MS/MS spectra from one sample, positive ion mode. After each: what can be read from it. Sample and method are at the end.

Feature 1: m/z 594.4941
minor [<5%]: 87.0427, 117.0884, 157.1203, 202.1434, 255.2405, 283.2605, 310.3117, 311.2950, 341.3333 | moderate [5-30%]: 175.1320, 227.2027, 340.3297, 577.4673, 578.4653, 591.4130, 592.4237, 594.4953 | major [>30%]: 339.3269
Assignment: C32H68NO8+; most likely C32H64O8 as [M+NH4]+. No structure assigned. Much of the strong signal is not assigned to this ion. RT = 519 s

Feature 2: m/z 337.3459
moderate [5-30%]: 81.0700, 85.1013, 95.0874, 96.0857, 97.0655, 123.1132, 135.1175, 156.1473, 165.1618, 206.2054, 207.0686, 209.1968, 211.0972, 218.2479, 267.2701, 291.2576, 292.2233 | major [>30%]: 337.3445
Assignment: Tentative composition C23H45O+. This scan alone may not settle the call. RT = 519 s

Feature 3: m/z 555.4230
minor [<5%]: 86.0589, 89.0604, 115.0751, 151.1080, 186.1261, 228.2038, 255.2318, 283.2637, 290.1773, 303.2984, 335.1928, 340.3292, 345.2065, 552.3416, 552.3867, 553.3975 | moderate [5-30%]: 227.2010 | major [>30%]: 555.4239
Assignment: Tentative composition C30H60NaO7+. RT = 520 s

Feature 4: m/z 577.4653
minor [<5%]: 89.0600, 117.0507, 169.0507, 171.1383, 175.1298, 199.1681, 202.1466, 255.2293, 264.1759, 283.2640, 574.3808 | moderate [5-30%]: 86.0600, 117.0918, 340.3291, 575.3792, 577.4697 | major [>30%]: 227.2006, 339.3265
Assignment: C32H65O8+; most likely C32H64O8 as [M+H]+. No structure assigned. RT = 521 s.
Candidates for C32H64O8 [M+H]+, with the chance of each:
  CCCCCCCCCCCCCCCCCCCC(=O)OCCOCCOCCOCCOCCOCCO (in silico), p=0.21
  none of these, p=0.79

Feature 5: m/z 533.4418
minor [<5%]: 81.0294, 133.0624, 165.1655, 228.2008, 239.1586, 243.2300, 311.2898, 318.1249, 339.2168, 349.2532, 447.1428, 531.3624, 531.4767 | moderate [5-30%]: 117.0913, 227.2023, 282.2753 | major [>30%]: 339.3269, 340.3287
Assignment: C30H61O7+; most likely C30H60O7 as [M+H]+. No structure assigned. This scan alone may not settle the call. RT = 521 s.
Candidates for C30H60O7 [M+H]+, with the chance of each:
  CCCCCCCCCCCCCCCCCCCC(=O)OCCOCCOCCOCCOCCO (in silico), p=0.18
  none of these, p=0.82

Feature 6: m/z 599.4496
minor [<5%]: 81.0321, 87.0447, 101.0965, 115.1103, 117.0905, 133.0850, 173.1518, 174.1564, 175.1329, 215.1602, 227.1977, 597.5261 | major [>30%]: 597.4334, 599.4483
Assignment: Tentative composition C32H64NaO8+. This ion alone may not settle the call. RT = 521 s

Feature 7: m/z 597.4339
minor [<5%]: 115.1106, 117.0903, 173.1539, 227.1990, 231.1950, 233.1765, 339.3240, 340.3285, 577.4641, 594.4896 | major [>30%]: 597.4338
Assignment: Tentative composition C32H62NaO8+. This ion alone may not settle the call. RT = 522 s

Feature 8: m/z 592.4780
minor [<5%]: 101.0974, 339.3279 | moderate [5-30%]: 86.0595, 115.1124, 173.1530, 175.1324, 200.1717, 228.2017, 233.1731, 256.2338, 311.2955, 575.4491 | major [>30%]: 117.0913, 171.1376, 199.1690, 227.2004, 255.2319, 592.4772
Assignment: Tentative composition C32H66NO8+. This ion alone may not settle the call. RT = 524 s

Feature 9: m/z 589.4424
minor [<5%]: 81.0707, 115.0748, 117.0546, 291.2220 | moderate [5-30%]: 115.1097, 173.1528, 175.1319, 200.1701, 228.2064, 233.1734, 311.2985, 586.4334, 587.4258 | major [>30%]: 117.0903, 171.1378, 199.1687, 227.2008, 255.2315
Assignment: Tentative composition C36H61O6+. This scan alone may not settle the call. RT = 524 s

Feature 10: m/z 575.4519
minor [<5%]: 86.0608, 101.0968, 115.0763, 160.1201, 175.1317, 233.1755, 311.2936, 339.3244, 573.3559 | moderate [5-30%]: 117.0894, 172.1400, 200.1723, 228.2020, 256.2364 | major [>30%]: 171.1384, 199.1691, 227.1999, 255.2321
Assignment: Tentative composition C32H63O8+. RT = 525 s.
Candidates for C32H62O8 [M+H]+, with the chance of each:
  CCCCCCCCCCCCCC(=O)OCCOCCOCCOCCOCCOC(=O)CCCCCCC (in silico), p=0.16
  none of these, p=0.84

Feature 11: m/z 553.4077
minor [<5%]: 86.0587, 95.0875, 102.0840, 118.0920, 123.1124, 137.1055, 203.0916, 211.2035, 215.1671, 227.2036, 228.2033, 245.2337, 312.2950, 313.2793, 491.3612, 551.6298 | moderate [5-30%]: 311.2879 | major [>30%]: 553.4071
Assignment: The ion is C30H58NaO7+. This ion alone may not settle the call. RT = 526 s

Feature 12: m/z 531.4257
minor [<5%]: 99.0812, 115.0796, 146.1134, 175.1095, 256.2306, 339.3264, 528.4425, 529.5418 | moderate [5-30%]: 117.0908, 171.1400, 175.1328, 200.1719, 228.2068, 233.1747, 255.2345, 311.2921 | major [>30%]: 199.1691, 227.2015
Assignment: Tentative composition C30H59O7+. RT = 527 s.
Candidates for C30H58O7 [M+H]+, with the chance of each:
  CCCCCCCCCCCC(=O)OCCOCCOCCOCCOC(=O)CCCCCCCCC, p=0.48
  none of these, p=0.52

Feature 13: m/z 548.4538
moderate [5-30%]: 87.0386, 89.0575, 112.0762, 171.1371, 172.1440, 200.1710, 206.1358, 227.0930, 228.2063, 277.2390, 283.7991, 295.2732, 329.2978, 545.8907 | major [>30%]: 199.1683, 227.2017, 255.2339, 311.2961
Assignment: Tentative composition C30H62NO7+. This scan alone may not settle the call. RT = 527 s

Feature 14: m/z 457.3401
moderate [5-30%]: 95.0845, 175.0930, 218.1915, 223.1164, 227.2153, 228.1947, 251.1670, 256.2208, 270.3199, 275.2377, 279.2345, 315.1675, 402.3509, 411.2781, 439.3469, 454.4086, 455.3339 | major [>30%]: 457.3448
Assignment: Tentative composition C28H45N2O3+. This scan alone may not settle the call. RT = 529 s

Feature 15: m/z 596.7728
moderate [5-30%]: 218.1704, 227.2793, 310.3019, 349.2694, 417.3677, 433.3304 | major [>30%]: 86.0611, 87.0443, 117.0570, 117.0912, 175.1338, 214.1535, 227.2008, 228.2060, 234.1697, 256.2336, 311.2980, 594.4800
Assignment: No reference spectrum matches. Formula: undetermined. Low-mass fragments fit 117.0912 C6H13O2+, 87.0443 C4H7O2+. RT = 529 s

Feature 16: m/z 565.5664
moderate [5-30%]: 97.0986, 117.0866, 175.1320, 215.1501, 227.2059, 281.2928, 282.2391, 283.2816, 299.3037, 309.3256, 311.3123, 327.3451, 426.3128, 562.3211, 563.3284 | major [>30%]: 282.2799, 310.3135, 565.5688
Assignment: Tentative composition C36H73N2O2+. RT = 532 s

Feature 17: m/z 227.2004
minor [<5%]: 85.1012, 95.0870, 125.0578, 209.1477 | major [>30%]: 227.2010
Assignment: C14H27O2+; most likely C14H26O2 as [M+H]+. No structure assigned. RT = 537 s

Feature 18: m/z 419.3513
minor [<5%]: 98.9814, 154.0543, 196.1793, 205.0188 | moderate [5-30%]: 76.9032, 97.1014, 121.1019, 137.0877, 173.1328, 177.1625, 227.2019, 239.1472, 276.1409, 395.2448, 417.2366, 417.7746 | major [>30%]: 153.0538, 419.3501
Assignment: Tentative composition C27H47O3+. RT = 538 s.
Candidates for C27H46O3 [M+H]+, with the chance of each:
  methyl 4-nonadecoxybenzoate, CCCCCCCCCCCCCCCCCCCOc1ccc(C(=O)OC)cc1, p=0.12
  butyl (Z)-2-(furan-2-ylmethyl)octadec-9-enoate, CCCCCCCCC=CCCCCCCC(Cc1ccco1)C(=O)OCCCC, p=0.03
  none of these, p=0.85

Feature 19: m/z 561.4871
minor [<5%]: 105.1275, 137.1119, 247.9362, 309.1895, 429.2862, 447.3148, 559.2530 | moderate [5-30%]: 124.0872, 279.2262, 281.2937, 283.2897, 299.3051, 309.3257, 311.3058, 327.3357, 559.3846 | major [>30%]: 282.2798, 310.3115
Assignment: Tentative composition C36H65O4+. This scan alone may not settle the call. Much of the strong signal is not assigned to this ion. RT = 540 s

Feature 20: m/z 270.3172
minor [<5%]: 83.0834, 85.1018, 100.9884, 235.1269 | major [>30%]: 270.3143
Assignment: The ion is C18H40N+. This scan alone may not settle the call. RT = 542 s

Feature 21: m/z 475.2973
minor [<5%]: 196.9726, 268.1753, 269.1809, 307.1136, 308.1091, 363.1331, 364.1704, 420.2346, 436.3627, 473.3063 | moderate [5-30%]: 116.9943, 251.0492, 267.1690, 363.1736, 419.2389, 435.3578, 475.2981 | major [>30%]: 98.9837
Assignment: Tentative composition C28H44O4P+. This scan alone may not settle the call. RT = 542 s.
Candidates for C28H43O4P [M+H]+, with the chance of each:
  CC(C)(C)CC(C)(C)c1ccc(OP(=O)(O)Oc2ccc(C(C)(C)CC(C)(C)C)cc2)cc1, p=0.12
  bis(2,4-ditert-butylphenyl) hydrogen phosphate, CC(C)(C)c1ccc(OP(=O)(O)Oc2ccc(C(C)(C)C)cc2C(C)(C)C)c(C(C)(C)C)c1, p=0.04
  none of these, p=0.84

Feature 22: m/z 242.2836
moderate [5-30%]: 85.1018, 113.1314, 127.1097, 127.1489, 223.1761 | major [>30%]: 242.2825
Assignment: The ion is C16H36N+. RT = 543 s

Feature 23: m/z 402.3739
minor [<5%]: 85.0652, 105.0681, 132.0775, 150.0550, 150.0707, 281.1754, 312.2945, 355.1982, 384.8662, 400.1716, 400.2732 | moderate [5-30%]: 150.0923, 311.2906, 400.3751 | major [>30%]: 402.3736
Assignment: Tentative composition C27H48NO+. This scan alone may not settle the call. RT = 544 s

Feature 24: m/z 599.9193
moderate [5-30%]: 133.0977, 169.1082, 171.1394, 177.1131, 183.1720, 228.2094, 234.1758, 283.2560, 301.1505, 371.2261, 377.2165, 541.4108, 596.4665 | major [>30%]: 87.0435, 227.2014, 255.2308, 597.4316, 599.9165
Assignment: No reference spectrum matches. Formula: undetermined. Low-mass fragments fit 87.0435 C4H7O2+. RT = 546 s

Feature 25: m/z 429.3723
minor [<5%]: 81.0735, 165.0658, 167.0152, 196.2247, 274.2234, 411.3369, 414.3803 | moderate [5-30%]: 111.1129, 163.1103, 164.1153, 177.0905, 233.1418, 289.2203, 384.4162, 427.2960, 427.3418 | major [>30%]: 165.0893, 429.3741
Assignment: The ion is C29H49O2+. RT = 547 s

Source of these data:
Organism: Homo sapiens
Acquired on: maXis
Study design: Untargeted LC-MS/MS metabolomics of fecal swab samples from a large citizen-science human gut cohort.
Material: feces
Clinical group: healthy
Extract: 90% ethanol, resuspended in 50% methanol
Study: AmericanGut3K dataset
Keywords: Fecal
Repository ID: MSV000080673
